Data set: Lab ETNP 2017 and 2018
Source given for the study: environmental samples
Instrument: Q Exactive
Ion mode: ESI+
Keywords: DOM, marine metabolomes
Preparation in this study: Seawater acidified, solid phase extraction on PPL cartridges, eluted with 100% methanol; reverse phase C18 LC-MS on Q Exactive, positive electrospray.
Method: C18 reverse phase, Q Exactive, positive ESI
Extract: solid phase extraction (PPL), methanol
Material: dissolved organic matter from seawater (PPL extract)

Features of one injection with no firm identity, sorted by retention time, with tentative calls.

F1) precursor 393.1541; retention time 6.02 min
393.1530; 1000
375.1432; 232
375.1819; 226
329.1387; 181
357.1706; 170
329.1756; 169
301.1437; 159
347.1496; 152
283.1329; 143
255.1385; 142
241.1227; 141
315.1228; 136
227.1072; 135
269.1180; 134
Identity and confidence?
Ion C20H25O8+, likely [M+H]+ of C20H24O8; structure open. (p = 0.88).
Peaks:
227.1072 C15H15O2+ (C5H10O6 lost)
241.1227 C16H17O2+ (C4H8O6 lost)
255.1385 C17H19O2+ (C3H6O6 lost)
269.1180 C17H17O3+ (C3H8O5 lost)
283.1329 C18H19O3+ (C2H6O5 lost)
301.1437 C18H21O4+ (C2H4O4 lost)
315.1228 C18H19O5+ (C2H6O3 lost)
329.1387 C19H21O5+ (CH2O2 + H2O lost)
347.1496 C19H23O6+ (CH2O2 lost)
375.1432 C20H23O7+ (H2O lost)
393.1530 C20H25O8+ precursor

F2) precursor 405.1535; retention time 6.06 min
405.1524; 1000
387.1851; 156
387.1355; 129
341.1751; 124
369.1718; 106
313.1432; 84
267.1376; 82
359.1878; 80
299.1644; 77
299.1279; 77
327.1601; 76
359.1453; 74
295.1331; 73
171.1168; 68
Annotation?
Reads as calcium adduct ion (CaC15H29N2O8+). (p = 0.69)

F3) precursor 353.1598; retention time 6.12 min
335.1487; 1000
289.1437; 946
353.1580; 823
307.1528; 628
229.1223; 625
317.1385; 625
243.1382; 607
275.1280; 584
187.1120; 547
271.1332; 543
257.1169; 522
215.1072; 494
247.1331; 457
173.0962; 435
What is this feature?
Ion C18H25O7+, likely [M+H]+ of C18H24O7; structure open. (p = 0.89).
Peaks:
187.1120 C13H15O+ (C5H10O6 lost)
215.1072 C14H15O2+ (C4H10O5 lost)
229.1223 C15H17O2+ (C3H8O5 lost)
243.1382 C16H19O2+ (C2H6O5 lost)
247.1331 C15H19O3+ (C3H6O4 lost)
257.1169 C16H17O3+ (C2H8O4 lost)
271.1332 C17H19O3+ (CH6O4 lost)
275.1280 C16H19O4+ (C2H6O3 lost)
289.1437 C17H21O4+ (CH2O2 + H2O lost)
317.1385 C18H21O5+ (2 H2O lost)
335.1487 C18H23O6+ (H2O lost)
353.1580 C18H25O7+ precursor

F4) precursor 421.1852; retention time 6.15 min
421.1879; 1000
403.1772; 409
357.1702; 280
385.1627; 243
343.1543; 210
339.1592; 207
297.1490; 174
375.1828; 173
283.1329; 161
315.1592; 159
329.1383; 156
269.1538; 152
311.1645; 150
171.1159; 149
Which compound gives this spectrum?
Ion C22H29O8+, likely [M+H]+ of C22H28O8; structure open. (p = 0.83).
Peaks:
269.1538 C18H21O2+ (C4H8O6 lost)
283.1329 C18H19O3+ (C4H10O5 lost)
297.1490 C19H21O3+ (C3H8O5 lost)
311.1645 C20H23O3+ (C2H6O5 lost)
315.1592 C19H23O4+ (C3H6O4 lost)
329.1383 C19H21O5+ (C3H8O3 lost)
339.1592 C21H23O4+ (CH6O4 lost)
343.1543 C20H23O5+ (C2H6O3 lost)
357.1702 C21H25O5+ (CH2O2 + H2O lost)
421.1879 C22H29O8+ precursor

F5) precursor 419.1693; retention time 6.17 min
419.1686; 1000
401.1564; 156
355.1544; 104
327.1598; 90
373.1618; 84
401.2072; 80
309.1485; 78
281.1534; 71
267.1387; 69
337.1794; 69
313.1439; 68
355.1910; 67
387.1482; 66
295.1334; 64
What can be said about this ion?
Reads as metal adduct ion. (p = 0.63)

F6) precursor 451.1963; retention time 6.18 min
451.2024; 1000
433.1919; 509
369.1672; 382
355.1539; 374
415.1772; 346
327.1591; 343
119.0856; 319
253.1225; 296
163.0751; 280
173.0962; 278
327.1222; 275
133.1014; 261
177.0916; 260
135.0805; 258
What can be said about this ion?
Best ion formula, uncertain: C23H31O9+. (p = 0.67).
Peaks:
119.0856 C9H11+
133.1014 C10H13+
135.0805 C9H11O+
163.0751 C10H11O2+
177.0916 C11H13O2+
253.1225 C17H17O2+ (C6H14O7 lost)
327.1591 C20H23O4+ (C3H8O5 lost)
355.1539 C21H23O5+ (C2H8O4 lost)

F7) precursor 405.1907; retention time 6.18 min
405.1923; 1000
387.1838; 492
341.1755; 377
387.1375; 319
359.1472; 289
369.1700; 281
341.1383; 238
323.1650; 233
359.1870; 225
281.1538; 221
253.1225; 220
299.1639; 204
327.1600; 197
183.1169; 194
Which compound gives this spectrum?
Ion C22H29O7+, likely [M+H]+ of C22H28O7; structure open. (p = 0.83).
Peaks:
183.1169 C14H15+
253.1225 C17H17O2+ (C5H12O5 lost)
281.1538 C19H21O2+ (C3H8O5 lost)
299.1639 C19H23O3+ (C3H6O4 lost)
323.1650 C21H23O3+ (CH6O4 lost)
327.1600 C20H23O4+ (C2H6O3 lost)
341.1383 C20H21O5+ (C2H8O2 lost)
341.1755 C21H25O4+ (CH2O2 + H2O lost)
369.1700 C22H25O5+ (2 H2O lost)
405.1923 C22H29O7+ precursor

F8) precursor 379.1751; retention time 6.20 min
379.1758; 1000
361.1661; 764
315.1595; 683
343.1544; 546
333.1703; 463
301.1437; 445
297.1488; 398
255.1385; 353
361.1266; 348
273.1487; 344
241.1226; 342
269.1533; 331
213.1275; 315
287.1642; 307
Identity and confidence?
Ion C20H27O7+, likely [M+H]+ of C20H26O7; structure open. (p = 0.92).
Peaks:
213.1275 C15H17O+ (C5H10O6 lost)
241.1226 C16H17O2+ (C4H10O5 lost)
255.1385 C17H19O2+ (C3H8O5 lost)
269.1533 C18H21O2+ (C2H6O5 lost)
273.1487 C17H21O3+ (C3H6O4 lost)
287.1642 C18H23O3+ (C2H4O4 lost)
297.1488 C19H21O3+ (CH6O4 lost)
301.1437 C18H21O4+ (C2H6O3 lost)
315.1595 C19H23O4+ (CH2O2 + H2O lost)
333.1703 C19H25O5+ (CH2O2 lost)
343.1544 C20H23O5+ (2 H2O lost)
379.1758 C20H27O7+ precursor

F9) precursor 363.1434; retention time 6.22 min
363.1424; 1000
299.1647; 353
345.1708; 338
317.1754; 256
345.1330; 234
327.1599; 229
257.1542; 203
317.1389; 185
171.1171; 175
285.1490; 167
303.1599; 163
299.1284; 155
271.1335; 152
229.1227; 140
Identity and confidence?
Ion C19H23O7+, likely [M+H]+ of C19H22O7; structure open. (p = 0.90).
Peaks:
171.1171 C13H15+ (C6H8O7 lost)
229.1227 C15H17O2+ (C4H6O5 lost)
257.1542 C17H21O2+ (C2H2O5 lost)
271.1335 C17H19O3+ (C2H4O4 lost)
285.1490 C18H21O3+ (CH2O4 lost)
299.1284 C18H19O4+ (CH2O2 + H2O lost)
317.1389 C18H21O5+ (CH2O2 lost)
345.1330 C19H21O6+ (H2O lost)
363.1424 C19H23O7+ precursor

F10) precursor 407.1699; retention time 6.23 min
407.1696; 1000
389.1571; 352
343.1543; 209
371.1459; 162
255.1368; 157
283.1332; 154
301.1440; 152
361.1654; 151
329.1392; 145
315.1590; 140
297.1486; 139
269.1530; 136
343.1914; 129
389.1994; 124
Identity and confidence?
Ion C21H27O8+, likely [M+H]+ of C21H26O8; structure open. (p = 0.75).
Peaks:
269.1530 C18H21O2+ (C3H6O6 lost)
283.1332 C18H19O3+ (C3H8O5 lost)
297.1486 C19H21O3+ (C2H6O5 lost)
301.1440 C18H21O4+ (C3H6O4 lost)
315.1590 C19H23O4+ (C2H4O4 lost)
329.1392 C19H21O5+ (C2H6O3 lost)
343.1543 C20H23O5+ (CH2O2 + H2O lost)
361.1654 C20H25O6+ (CH2O2 lost)
407.1696 C21H27O8+ precursor

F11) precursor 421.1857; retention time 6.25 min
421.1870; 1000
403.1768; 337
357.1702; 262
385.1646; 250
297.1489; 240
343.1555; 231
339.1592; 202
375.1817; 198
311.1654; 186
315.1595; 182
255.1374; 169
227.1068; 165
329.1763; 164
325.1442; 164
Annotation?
Ion C22H29O8+, likely [M+H]+ of C22H28O8; structure open. (p = 0.86).
Peaks:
227.1068 C15H15O2+ (C7H14O6 lost)
255.1374 C17H19O2+ (C5H10O6 lost)
297.1489 C19H21O3+ (C3H8O5 lost)
311.1654 C20H23O3+ (C2H6O5 lost)
315.1595 C19H23O4+ (C3H6O4 lost)
325.1442 C20H21O4+ (C2H8O4 lost)
339.1592 C21H23O4+ (CH6O4 lost)
357.1702 C21H25O5+ (CH2O2 + H2O lost)
375.1817 C21H27O6+ (CH2O2 lost)
385.1646 C22H25O6+ (2 H2O lost)
421.1870 C22H29O8+ precursor

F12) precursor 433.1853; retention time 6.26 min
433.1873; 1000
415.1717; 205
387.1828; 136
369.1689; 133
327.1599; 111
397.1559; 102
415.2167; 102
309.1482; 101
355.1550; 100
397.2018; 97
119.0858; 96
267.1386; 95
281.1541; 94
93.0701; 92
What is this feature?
Ion C23H29O8+, likely [M+H]+ of C23H28O8; structure open. (p = 0.85).
Peaks:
93.0701 C7H9+
119.0858 C9H11+
267.1386 C18H19O2+ (C5H10O6 lost)
281.1541 C19H21O2+ (C4H8O6 lost)
309.1482 C20H21O3+ (C3H8O5 lost)
327.1599 C20H23O4+ (C3H6O4 lost)
355.1550 C21H23O5+ (C2H6O3 lost)
369.1689 C22H25O5+ (CH2O2 + H2O lost)
433.1873 C23H29O8+ precursor

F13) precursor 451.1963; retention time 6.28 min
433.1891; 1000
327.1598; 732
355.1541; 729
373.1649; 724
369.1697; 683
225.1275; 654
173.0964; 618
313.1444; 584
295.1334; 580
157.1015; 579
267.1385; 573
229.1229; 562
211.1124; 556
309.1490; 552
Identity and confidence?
The ion is C23H31O9+. (p = 1.00).
Peaks:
211.1124 C15H15O+
225.1275 C16H17O+
229.1229 C15H17O2+
267.1385 C18H19O2+ (C5H12O7 lost)
309.1490 C20H21O3+ (C3H10O6 lost)
313.1444 C19H21O4+ (C4H10O5 lost)
327.1598 C20H23O4+ (C3H8O5 lost)
355.1541 C21H23O5+ (C2H8O4 lost)
369.1697 C22H25O5+ (CH6O4 lost)
373.1649 C21H25O6+ (C2H6O3 lost)

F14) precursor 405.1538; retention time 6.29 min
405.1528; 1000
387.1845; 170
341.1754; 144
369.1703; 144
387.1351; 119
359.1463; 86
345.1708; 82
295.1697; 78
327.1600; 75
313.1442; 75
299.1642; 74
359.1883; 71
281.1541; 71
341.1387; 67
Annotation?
Best ion formula, uncertain: C21H25O8+. A better scan would help confirm this. (p = 0.81).
Peaks:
281.1541 C19H21O2+ (C2H4O6 lost)
299.1642 C19H23O3+ (C2H2O5 lost)
313.1442 C19H21O4+ (C2H4O4 lost)
327.1600 C20H23O4+ (CH2O4 lost)
341.1387 C20H21O5+ (CH2O2 + H2O lost)
405.1528 C21H25O8+ precursor

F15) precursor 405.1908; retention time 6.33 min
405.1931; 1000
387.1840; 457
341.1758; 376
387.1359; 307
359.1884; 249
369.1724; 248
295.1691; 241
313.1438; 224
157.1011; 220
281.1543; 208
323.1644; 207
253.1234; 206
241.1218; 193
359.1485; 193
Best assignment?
Ion C22H29O7+, likely [M+H]+ of C22H28O7; structure open. (p = 0.82).
Peaks:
241.1218 C16H17O2+ (C6H12O5 lost)
253.1234 C17H17O2+ (C5H12O5 lost)
281.1543 C19H21O2+ (C3H8O5 lost)
295.1691 C20H23O2+ (C2H6O5 lost)
313.1438 C19H21O4+ (C3H8O3 lost)
323.1644 C21H23O3+ (CH6O4 lost)
341.1758 C21H25O4+ (CH2O2 + H2O lost)
359.1485 C20H23O6+ (C2H6O lost)
405.1931 C22H29O7+ precursor

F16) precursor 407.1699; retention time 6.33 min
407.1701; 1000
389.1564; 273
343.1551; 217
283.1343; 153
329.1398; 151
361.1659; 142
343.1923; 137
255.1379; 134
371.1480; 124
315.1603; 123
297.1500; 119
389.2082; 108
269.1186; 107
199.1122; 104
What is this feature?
Ion C21H27O8+, likely [M+H]+ of C21H26O8; structure open. (p = 0.89).
Peaks:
199.1122 C14H15O+
255.1379 C17H19O2+ (C4H8O6 lost)
315.1603 C19H23O4+ (C2H4O4 lost)
343.1551 C20H23O5+ (CH2O2 + H2O lost)
361.1659 C20H25O6+ (CH2O2 lost)
371.1480 C21H23O6+ (2 H2O lost)
407.1701 C21H27O8+ precursor

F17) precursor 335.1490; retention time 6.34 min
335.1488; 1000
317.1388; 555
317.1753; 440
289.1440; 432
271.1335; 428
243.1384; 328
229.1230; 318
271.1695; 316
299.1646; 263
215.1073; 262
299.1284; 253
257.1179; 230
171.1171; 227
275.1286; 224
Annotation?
Ion C18H23O6+, likely [M+H]+ of C18H22O6; structure open. (p = 0.75).
Peaks:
171.1171 C13H15+ (C5H8O6 lost)
215.1073 C14H15O2+ (C4H8O4 lost)
229.1230 C15H17O2+ (C3H6O4 lost)
243.1384 C16H19O2+ (C2H4O4 lost)
257.1179 C16H17O3+ (C2H6O3 lost)
271.1335 C17H19O3+ (CH2O2 + H2O lost)
275.1286 C16H19O4+ (C2H4O2 lost)
289.1440 C17H21O4+ (CH2O2 lost)
299.1284 C18H19O4+ (2 H2O lost)
317.1388 C18H21O5+ (H2O lost)
335.1488 C18H23O6+ precursor

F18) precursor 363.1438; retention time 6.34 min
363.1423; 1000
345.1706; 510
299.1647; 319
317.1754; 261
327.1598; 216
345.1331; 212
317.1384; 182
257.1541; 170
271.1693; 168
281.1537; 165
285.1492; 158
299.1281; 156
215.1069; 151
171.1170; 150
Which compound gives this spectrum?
Ion C19H23O7+, likely [M+H]+ of C19H22O7; structure open. (p = 0.89).
Peaks:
171.1170 C13H15+ (C6H8O7 lost)
215.1069 C14H15O2+ (C5H8O5 lost)
257.1541 C17H21O2+ (C2H2O5 lost)
285.1492 C18H21O3+ (CH2O4 lost)
299.1281 C18H19O4+ (CH2O2 + H2O lost)
317.1384 C18H21O5+ (CH2O2 lost)
345.1331 C19H21O6+ (H2O lost)
363.1423 C19H23O7+ precursor

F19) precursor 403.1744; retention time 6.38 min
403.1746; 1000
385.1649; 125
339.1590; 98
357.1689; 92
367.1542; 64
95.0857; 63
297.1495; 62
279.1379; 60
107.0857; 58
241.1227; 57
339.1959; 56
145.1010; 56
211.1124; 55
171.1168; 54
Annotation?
The ion is C22H27O7+. A better scan would help confirm this. (p = 0.91).
Peaks:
95.0857 C7H11+
107.0857 C8H11+
145.1010 C11H13+
171.1168 C13H15+
211.1124 C15H15O+ (C7H12O6 lost)
241.1227 C16H17O2+ (C6H10O5 lost)
279.1379 C19H19O2+ (C3H8O5 lost)
297.1495 C19H21O3+ (C3H6O4 lost)
339.1590 C21H23O4+ (CH2O2 + H2O lost)
357.1689 C21H25O5+ (CH2O2 lost)
367.1542 C22H23O5+ (2 H2O lost)
385.1649 C22H25O6+ (H2O lost)
403.1746 C22H27O7+ precursor

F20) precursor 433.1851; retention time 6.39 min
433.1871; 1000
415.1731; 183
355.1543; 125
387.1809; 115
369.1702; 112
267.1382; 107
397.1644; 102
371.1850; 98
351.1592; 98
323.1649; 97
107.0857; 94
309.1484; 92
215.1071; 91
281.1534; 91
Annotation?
Ion C23H29O8+, likely [M+H]+ of C23H28O8; structure open. (p = 0.85).
Peaks:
107.0857 C8H11+
215.1071 C14H15O2+
267.1382 C18H19O2+ (C5H10O6 lost)
281.1534 C19H21O2+ (C4H8O6 lost)
309.1484 C20H21O3+ (C3H8O5 lost)
323.1649 C21H23O3+ (C2H6O5 lost)
351.1592 C22H23O4+ (CH6O4 lost)
355.1543 C21H23O5+ (C2H6O3 lost)
369.1702 C22H25O5+ (CH2O2 + H2O lost)
371.1850 C22H27O5+ (CH2O3 lost)
387.1809 C22H27O6+ (CH2O2 lost)
397.1644 C23H25O6+ (2 H2O lost)
433.1871 C23H29O8+ precursor

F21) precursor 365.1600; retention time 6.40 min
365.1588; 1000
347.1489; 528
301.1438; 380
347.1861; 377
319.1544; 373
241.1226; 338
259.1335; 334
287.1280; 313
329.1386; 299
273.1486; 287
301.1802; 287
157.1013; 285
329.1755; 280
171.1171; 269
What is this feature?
Ion C19H25O7+, likely [M+H]+ of C19H24O7; structure open. (p = 0.89).
Peaks:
171.1171 C13H15+ (C6H10O7 lost)
241.1226 C16H17O2+ (C3H8O5 lost)
259.1335 C16H19O3+ (C3H6O4 lost)
273.1486 C17H21O3+ (C2H4O4 lost)
287.1280 C17H19O4+ (C2H6O3 lost)
301.1438 C18H21O4+ (CH2O2 + H2O lost)
319.1544 C18H23O5+ (CH2O2 lost)
329.1386 C19H21O5+ (2 H2O lost)
347.1489 C19H23O6+ (H2O lost)
365.1588 C19H25O7+ precursor

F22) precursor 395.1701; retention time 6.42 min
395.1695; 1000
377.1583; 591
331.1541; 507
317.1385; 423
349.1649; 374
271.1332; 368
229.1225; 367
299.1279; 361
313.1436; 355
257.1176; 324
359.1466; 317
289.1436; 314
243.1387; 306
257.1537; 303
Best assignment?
Ion C20H27O8+, likely [M+H]+ of C20H26O8; structure open. (p = 0.98).
Peaks:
229.1225 C15H17O2+ (C5H10O6 lost)
243.1387 C16H19O2+ (C4H8O6 lost)
257.1176 C16H17O3+ (C4H10O5 lost)
257.1537 C17H21O2+ (C3H6O6 lost)
271.1332 C17H19O3+ (C3H8O5 lost)
289.1436 C17H21O4+ (C3H6O4 lost)
299.1279 C18H19O4+ (C2H8O4 lost)
313.1436 C19H21O4+ (CH6O4 lost)
317.1385 C18H21O5+ (C2H6O3 lost)
331.1541 C19H23O5+ (CH2O2 + H2O lost)
349.1649 C19H25O6+ (CH2O2 lost)
395.1695 C20H27O8+ precursor

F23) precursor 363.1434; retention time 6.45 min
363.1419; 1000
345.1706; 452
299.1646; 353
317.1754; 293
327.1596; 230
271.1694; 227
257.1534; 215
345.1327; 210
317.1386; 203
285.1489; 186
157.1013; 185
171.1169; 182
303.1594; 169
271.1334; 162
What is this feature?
Precursor loses H2O to 345.1327, CH2O2 to 317.1386. Fragments with one fitting formula: 171.1169 C13H15+. No formula scored well. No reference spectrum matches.

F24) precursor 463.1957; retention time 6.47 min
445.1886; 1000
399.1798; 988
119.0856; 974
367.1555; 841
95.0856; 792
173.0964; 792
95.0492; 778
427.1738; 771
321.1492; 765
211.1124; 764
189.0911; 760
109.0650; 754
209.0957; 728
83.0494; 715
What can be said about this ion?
Best ion formula, uncertain: C24H31O9+. (p = 0.87).
Peaks:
83.0494 C5H7O+
95.0492 C6H7O+
95.0856 C7H11+
109.0650 C7H9O+
119.0856 C9H11+
189.0911 C12H13O2+
209.0957 C15H13O+
211.1124 C15H15O+
321.1492 C21H21O3+ (C3H10O6 lost)
399.1798 C23H27O6+ (CH2O2 + H2O lost)

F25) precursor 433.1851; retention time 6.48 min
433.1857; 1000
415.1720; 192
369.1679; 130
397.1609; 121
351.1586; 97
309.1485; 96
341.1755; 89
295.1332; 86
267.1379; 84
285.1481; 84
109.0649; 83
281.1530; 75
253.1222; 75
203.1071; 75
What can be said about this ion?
Ion C23H29O8+, likely [M+H]+ of C23H28O8; structure open. (p = 0.83).
Peaks:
109.0649 C7H9O+
203.1071 C13H15O2+
253.1222 C17H17O2+ (C6H12O6 lost)
267.1379 C18H19O2+ (C5H10O6 lost)
281.1530 C19H21O2+ (C4H8O6 lost)
285.1481 C18H21O3+ (C5H8O5 lost)
295.1332 C19H19O3+ (C4H10O5 lost)
309.1485 C20H21O3+ (C3H8O5 lost)
341.1755 C21H25O4+ (C2H4O4 lost)
351.1586 C22H23O4+ (CH6O4 lost)
433.1857 C23H29O8+ precursor
Structure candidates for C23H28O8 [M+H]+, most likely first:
CC1(C)OC(=O)C=CC2(C)C1CC(=O)C1(C)C2CCC2(C)C(C(=O)O)OC(=O)C3OC321, p=0.06
Salvinorin A, COC(=O)C1CC(OC(C)=O)C(=O)C2C1(C)CCC1C(=O)OC(c3ccoc3)CC12C, p=0.05
CC(=O)OC1C2OC(=O)C3c4ccoc4CC(C32)C(C)(C=O)C12OC(C)(O)CC2(C)C, p=0.03
something else, p=0.86

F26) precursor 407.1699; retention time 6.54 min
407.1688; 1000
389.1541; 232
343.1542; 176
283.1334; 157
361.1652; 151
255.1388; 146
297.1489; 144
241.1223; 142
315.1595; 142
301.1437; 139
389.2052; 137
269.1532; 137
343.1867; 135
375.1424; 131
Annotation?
Ion C21H27O8+, likely [M+H]+ of C21H26O8; structure open. (p = 0.84).
Peaks:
241.1223 C16H17O2+ (C5H10O6 lost)
255.1388 C17H19O2+ (C4H8O6 lost)
269.1532 C18H21O2+ (C3H6O6 lost)
283.1334 C18H19O3+ (C3H8O5 lost)
297.1489 C19H21O3+ (C2H6O5 lost)
301.1437 C18H21O4+ (C3H6O4 lost)
315.1595 C19H23O4+ (C2H4O4 lost)
343.1542 C20H23O5+ (CH2O2 + H2O lost)
361.1652 C20H25O6+ (CH2O2 lost)
407.1688 C21H27O8+ precursor

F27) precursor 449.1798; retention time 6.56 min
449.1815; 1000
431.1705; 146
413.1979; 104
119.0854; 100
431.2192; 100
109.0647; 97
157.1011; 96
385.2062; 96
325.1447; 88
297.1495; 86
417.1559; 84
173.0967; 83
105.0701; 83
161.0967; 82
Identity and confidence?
Best ion formula, uncertain: C23H29O9+. (p = 0.75).
Peaks:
105.0701 C8H9+
109.0647 C7H9O+
119.0854 C9H11+
161.0967 C11H13O+
297.1495 C19H21O3+ (C4H8O6 lost)
325.1447 C20H21O4+ (C3H8O5 lost)
417.1559 C22H25O8+ (CH4O lost)
431.1705 C23H27O8+ (H2O lost)
449.1815 C23H29O9+ precursor

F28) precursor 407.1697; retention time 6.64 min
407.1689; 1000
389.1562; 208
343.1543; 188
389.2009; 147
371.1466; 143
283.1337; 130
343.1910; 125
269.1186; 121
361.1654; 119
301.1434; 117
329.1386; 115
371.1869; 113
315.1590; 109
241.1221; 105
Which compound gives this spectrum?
Ion C21H27O8+, likely [M+H]+ of C21H26O8; structure open. A better scan would help confirm this. (p = 0.83).
Peaks:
241.1221 C16H17O2+ (C5H10O6 lost)
283.1337 C18H19O3+ (C3H8O5 lost)
301.1434 C18H21O4+ (C3H6O4 lost)
315.1590 C19H23O4+ (C2H4O4 lost)
329.1386 C19H21O5+ (C2H6O3 lost)
343.1543 C20H23O5+ (CH2O2 + H2O lost)
361.1654 C20H25O6+ (CH2O2 lost)
407.1689 C21H27O8+ precursor

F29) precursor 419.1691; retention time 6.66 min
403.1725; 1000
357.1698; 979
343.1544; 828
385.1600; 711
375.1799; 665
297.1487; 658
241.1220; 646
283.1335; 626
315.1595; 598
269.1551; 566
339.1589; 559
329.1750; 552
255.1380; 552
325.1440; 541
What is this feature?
Reads as calcium adduct ion (CaC16H31N2O8+). (p = 0.70)
